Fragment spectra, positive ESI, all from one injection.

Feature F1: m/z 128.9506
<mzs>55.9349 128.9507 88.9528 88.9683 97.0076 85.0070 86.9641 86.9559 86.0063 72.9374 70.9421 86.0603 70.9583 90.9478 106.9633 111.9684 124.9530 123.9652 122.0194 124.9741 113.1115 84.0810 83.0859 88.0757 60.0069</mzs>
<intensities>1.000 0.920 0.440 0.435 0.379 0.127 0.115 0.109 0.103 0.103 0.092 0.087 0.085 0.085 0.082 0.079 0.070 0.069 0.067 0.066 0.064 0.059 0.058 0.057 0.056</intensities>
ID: Likely inorganic or metal-containing ion. Retention time: 3.3 min.

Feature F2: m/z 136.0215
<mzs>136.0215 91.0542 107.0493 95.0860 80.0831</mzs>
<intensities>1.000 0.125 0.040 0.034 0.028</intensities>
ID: Ion formula probably C7H6NS+. Retention time: 3.4 min.

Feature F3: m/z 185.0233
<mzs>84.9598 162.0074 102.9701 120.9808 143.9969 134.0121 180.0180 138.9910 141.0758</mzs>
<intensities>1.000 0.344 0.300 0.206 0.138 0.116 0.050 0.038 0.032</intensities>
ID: Reads as calcium adduct ion (CaC5H9N2O3+). Retention time: 3.3 min.

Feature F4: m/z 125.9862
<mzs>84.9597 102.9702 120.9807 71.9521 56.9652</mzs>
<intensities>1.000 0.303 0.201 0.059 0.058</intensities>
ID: Reads as calcium adduct ion (CaC3H4NO2+). Retention time: 3.7 min.

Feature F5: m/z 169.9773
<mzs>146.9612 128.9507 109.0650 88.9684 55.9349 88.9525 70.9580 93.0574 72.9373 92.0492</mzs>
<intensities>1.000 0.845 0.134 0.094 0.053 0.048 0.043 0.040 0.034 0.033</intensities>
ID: Likely inorganic or metal-containing ion. Retention time: 3.4 min.

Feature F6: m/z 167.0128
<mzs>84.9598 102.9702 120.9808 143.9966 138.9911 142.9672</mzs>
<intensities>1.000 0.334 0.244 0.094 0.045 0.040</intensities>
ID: Likely inorganic or metal-containing ion. Retention time: 3.3 min.

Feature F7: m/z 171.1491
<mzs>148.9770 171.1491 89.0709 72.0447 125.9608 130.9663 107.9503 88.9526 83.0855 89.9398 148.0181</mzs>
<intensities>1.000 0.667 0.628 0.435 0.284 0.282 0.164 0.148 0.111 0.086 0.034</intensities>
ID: Ion formula probably C9H19N2O+. Retention time: 3.6 min.

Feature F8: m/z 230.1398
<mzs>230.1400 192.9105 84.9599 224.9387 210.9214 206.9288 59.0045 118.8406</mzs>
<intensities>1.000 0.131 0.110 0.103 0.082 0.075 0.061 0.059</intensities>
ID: Likely inorganic or metal-containing ion. This scan alone may not settle the call. Retention time: 3.8 min.

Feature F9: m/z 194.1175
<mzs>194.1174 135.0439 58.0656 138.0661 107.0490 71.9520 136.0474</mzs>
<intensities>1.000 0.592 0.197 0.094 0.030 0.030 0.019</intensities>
<ann>"C11H16NO2+ (precursor)" "C8H7O2+ (loss of C3H9N)" "C3H8N+" "" "C7H7O+ (loss of C4H9NO)" "" ""</ann>
ID: Tentatively (4-carboxyphenyl)methyl-trimethylazanium, C[N+](C)(C)Cc1ccc(C(=O)O)cc1 (C11H16NO2, [M]+). Retention time: 3.6 min.
Ranked candidates for C11H16NO2 [M]+: 57% (4-carboxyphenyl)methyl-trimethylazanium, C[N+](C)(C)Cc1ccc(C(=O)O)cc1 | 6% (3-carboxyphenyl)methyl-trimethylazanium, C[N+](C)(C)Cc1cccc(C(=O)O)c1 | 37% something else

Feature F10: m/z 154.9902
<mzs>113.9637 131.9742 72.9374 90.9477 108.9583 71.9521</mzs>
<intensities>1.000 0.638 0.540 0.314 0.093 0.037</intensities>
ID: Likely inorganic or metal-containing ion. Retention time: 3.2 min.

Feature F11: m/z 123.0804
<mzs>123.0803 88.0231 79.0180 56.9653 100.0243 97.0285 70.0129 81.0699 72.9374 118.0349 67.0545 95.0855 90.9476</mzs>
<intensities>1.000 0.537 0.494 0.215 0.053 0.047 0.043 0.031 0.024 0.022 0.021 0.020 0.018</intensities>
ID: Likely formula C8H10O ([M+H]+, ion C8H11O+). Retention time: 3.7 min.

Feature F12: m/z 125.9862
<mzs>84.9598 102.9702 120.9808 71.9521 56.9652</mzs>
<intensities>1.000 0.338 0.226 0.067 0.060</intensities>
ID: Reads as calcium adduct ion (CaC3H4NO2+). Retention time: 3.1 min.

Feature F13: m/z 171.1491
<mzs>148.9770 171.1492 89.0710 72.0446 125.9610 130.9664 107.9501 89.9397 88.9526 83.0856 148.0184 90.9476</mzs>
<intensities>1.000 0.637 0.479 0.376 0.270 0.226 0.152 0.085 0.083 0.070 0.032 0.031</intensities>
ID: Ion formula probably C9H19N2O+. Some main peaks are unassigned, so the spectrum may be mixed. Retention time: 3.1 min.

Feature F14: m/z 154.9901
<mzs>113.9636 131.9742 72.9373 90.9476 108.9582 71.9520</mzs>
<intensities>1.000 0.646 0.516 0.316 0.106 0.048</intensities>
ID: Likely inorganic or metal-containing ion. Retention time: 3.7 min.

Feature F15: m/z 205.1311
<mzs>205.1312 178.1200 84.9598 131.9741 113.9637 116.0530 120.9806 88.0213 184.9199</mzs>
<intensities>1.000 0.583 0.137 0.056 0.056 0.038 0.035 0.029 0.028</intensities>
<ann>"C10H18N2NaO+ (precursor)" "C9H17NNaO+ (loss of HCN)" "" "" "" "" "" "" ""</ann>
ID: Ion formula probably C10H18N2NaO+. Retention time: 3.4 min.

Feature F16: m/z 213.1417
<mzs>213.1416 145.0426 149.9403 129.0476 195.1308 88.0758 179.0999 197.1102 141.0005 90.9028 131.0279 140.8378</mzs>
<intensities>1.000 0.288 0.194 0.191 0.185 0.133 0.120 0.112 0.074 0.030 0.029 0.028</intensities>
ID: Losses from the precursor: H2O to 195.1308. No formula scored well. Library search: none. Retention time: 3.6 min.

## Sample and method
Instrument: Q Exactive
Sample: run type: standard; method: C18 reverse phase, positive ESI, Q Exactive
Title: ONR Primary Bile acids
MassIVE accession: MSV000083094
